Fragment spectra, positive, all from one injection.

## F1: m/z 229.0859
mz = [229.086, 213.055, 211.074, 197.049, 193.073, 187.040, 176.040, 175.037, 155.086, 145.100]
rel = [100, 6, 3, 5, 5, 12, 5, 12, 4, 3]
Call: The ion is C14H13O3+. It comes off at 293 s.

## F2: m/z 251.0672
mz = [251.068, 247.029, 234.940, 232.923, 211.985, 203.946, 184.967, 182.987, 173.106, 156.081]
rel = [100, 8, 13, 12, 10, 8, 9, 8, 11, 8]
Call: The ion is C14H12NaO3+. Another ion of the same compound would help confirm this. It comes off at 323 s.

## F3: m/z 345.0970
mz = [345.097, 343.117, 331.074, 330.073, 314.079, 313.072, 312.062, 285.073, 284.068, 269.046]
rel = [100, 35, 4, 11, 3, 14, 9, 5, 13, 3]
assignment = ["C18H17O7+ (precursor)", "", "", "", "", "C17H13O6+ (loss of CH4O)", "", "", "", "C15H9O5+ (loss of C3H8O2)"]
Call: The ion is C18H17O7+. It comes off at 295 s.

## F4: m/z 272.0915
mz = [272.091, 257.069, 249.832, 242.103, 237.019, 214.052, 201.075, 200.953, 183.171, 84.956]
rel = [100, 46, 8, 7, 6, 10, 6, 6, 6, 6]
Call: The ion is C15H14NO4+. This scan alone may not settle the call. It comes off at 303 s.

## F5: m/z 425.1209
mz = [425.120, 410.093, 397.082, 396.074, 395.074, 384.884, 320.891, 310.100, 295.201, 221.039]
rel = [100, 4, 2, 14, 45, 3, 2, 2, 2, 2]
assignment = ["C21H22NaO8+ (precursor)", "", "", "", "C19H16NaO8+ (loss of C2H6)", "", "", "", "", ""]
Call: Ion C21H22NaO8+, likely [M+Na]+ of C21H22O8; structure open. This scan alone may not settle the call. It comes off at 314 s.

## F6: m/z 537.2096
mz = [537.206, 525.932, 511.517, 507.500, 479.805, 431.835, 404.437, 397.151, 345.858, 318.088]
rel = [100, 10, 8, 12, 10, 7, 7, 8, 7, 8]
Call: Ion formula probably C30H33O9+. This scan alone may not settle the call. It comes off at 312 s.

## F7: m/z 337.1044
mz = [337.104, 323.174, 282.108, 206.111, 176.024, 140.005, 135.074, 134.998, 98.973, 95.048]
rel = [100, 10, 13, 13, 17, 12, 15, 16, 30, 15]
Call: Ion formula probably C18H18NaO5+. Another ion of the same compound would help confirm this. It comes off at 314 s.

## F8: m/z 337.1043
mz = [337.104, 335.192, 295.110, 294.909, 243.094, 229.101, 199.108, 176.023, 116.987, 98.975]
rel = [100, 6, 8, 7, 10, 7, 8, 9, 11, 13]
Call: Ion formula probably C18H18NaO5+. Another ion of the same compound would help confirm this. It comes off at 312 s.

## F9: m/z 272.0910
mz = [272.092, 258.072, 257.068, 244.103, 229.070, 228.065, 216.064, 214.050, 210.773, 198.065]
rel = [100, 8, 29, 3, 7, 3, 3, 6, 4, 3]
assignment = ["C15H14NO4+ (precursor)", "", "", "", "", "C13H10NO3+ (loss of C2H4O)", "C12H10NO3+ (loss of C3H4O)", "C12H8NO3+ (loss of C3H6O)", "", ""]
Call: Ion C15H14NO4+, likely [M+H]+ of C15H13NO4; structure open. This scan alone may not settle the call. It comes off at 299 s.

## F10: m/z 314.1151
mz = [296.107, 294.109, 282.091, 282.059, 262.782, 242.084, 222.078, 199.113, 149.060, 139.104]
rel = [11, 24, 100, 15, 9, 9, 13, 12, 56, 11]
assignment = ["", "", "C14H17ClNO3+ (loss of CH4O)", "", "", "", "", "", "C9H9O2+", ""]
Call: Ion formula probably C15H21ClNO4+. It comes off at 288 s.

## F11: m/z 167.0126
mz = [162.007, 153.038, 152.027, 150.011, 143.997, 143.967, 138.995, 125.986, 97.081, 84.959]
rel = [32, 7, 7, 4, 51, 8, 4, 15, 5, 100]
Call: Probably not a sample metabolite as such: calcium adduct ion, CaC5H7N2O2+. It comes off at 311 s.

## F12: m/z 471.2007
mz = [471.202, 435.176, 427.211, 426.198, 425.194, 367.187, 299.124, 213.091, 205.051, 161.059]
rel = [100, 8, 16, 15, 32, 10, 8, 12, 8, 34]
assignment = ["C26H31O8+ (precursor)", "C26H27O6+ (loss of 2 H2O)", "C25H31O6+ (loss of CO2)", "", "C25H29O6+ (loss of CH2O2)", "C23H27O4+", "", "C14H13O2+", "", "C10H9O2+"]
Call: Likely Limonin, CC1(C)OC2CC(=O)OCC23C1CC(=O)C1(C)C3CCC2(C)C(c3ccoc3)OC(=O)C3OC321 (C26H30O8, [M+H]+). It comes off at 287 s.
Possible structures for C26H30O8 [M+H]+ (probability): Limonin, CC1(C)OC2CC(=O)OCC23C1CC(=O)C1(C)C3CCC2(C)C(c3ccoc3)OC(=O)C3OC321 77% | CC1(C)OC2CC(=O)OCC23C1C(=O)CC1(C)C3CCC2(C)C(c3ccoc3)OC(=O)C3OC321 4% | CC1(C)OC2CC(=O)OCC23C1CC(=O)C1(C)C3CCC2(C)C(c3ccco3)OC(=O)C3OC321 4% | CC1(C)OC2CCC(=O)OC23C1CC(=O)C1(C)C3CCC2(C)C(c3ccoc3)OC(=O)C3OC321 4% | CC1(O)CC2CC(=O)OCC23C1CC(=O)C1(C)C3CCC2(C)C(c3ccoc3)OC(=O)C3OC321 4% | not listed 7%

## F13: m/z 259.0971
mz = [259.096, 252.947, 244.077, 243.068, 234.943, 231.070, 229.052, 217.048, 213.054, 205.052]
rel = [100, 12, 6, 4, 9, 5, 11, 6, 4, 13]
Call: Ion formula probably C15H15O4+. It comes off at 328 s.

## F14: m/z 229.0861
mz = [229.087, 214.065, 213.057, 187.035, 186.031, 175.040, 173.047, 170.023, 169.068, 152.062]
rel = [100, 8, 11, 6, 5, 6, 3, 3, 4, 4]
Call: Ion formula probably C14H13O3+. It comes off at 295 s.

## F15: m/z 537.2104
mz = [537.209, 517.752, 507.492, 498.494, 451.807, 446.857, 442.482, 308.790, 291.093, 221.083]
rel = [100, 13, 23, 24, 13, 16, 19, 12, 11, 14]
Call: Ion formula probably C30H33O9+. This scan alone may not settle the call. Some main peaks are unassigned, so the spectrum may be mixed. It comes off at 310 s.

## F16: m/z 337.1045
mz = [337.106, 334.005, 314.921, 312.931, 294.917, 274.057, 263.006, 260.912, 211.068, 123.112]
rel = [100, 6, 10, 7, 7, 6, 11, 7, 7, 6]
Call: The ion is C18H18NaO5+. Another ion of the same compound would help confirm this. It comes off at 325 s.

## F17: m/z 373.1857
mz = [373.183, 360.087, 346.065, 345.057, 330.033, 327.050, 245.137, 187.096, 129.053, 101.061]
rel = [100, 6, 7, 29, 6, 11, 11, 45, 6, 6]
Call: The ion is C18H29O8+. This scan alone may not settle the call. It comes off at 315 s.

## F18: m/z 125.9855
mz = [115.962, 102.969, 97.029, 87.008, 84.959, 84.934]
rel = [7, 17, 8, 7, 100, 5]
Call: Probably not a sample metabolite as such: calcium adduct ion, CaC3H4NO2+. It comes off at 298 s.

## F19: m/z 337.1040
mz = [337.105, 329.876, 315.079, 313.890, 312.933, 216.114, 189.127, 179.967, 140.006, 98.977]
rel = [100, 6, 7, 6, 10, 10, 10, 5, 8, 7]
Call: Ion formula probably C18H18NaO5+. Another ion of the same compound would help confirm this. It comes off at 324 s.

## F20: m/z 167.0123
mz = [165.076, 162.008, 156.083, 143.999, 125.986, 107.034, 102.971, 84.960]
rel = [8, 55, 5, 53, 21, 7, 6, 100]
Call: Reads as inorganic or metal-containing ion. It comes off at 309 s.

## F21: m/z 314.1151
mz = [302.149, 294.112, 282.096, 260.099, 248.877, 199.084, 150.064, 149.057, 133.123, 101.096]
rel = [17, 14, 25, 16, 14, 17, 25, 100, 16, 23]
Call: Fragments with one fitting formula: 133.123 C7H17O2+. No formula scored well. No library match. It comes off at 294 s.

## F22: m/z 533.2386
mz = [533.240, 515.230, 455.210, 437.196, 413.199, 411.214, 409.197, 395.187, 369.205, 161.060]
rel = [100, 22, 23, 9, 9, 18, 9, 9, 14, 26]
assignment = ["C28H37O10+ (precursor)", "C28H35O9+ (loss of H2O)", "", "C26H29O6+ (loss of C2H8O4)", "C24H29O6+", "C25H31O5+", "C25H29O5+", "", "C23H29O4+", "C10H9O2+"]
Call: Ion formula probably C28H37O10+. It comes off at 301 s.
Possible structures for C28H36O10 [M+H]+ (probability): Nomilinic acid, CC(=O)OC(CC(=O)O)C1(C)C(C(C)(C)O)CC(=O)C2(C)C1CCC1(C)C(c3ccoc3)OC(=O)C3OC312 38% | CC(=O)OC(C)(C)C1C(=O)CC2(C)C(CCC3(C)C(c4ccoc4)OC(=O)C4OC432)C1(C)C(O)CC(=O)O 3% | not listed 59%

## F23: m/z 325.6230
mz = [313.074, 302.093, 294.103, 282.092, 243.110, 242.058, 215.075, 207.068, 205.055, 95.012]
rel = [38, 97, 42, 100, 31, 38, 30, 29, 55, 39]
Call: Fragments with one fitting formula: 95.012 C5H3O2+. No formula scored well. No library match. It comes off at 291 s.

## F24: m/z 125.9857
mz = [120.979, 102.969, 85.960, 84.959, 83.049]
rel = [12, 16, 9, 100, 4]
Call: Probably not a sample metabolite as such: calcium adduct ion, CaC3H4NO2+. It comes off at 299 s.

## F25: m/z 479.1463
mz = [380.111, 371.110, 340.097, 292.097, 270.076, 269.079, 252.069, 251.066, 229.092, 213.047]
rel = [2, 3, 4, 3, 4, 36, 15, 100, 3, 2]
assignment = ["", "", "", "", "", "", "", "C14H12NaO3+", "", ""]
Call: The ion is C28H24NaO6+. This scan alone may not settle the call. It comes off at 328 s.

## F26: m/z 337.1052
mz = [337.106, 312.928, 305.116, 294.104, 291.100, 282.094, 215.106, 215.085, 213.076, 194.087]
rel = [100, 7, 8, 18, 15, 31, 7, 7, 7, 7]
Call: Ion formula probably C18H18NaO5+. Another ion of the same compound would help confirm this. It comes off at 283 s.

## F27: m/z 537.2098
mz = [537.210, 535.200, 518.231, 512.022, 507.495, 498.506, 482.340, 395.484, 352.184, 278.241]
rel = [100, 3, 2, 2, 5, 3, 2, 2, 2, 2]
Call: The ion is C30H33O9+. This scan alone may not settle the call. It comes off at 321 s.

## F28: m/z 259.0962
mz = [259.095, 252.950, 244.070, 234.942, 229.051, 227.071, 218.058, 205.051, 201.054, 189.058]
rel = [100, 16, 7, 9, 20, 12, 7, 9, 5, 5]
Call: The ion is C15H15O4+. It comes off at 297 s.

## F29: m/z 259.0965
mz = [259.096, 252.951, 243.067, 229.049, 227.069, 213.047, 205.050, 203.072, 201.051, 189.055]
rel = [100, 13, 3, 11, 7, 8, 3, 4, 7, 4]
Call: Ion formula probably C15H15O4+. It comes off at 296 s.

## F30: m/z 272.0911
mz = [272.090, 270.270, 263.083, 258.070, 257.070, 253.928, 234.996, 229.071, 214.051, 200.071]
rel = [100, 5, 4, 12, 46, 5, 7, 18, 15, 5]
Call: The ion is C15H14NO4+. This scan alone may not settle the call. It comes off at 301 s.

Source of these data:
Source: Citrus sinensis
MS platform: maXis 4G
Preparation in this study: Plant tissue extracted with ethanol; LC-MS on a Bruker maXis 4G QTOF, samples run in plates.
Sample: material: Budwood; strain: Hamlin
Data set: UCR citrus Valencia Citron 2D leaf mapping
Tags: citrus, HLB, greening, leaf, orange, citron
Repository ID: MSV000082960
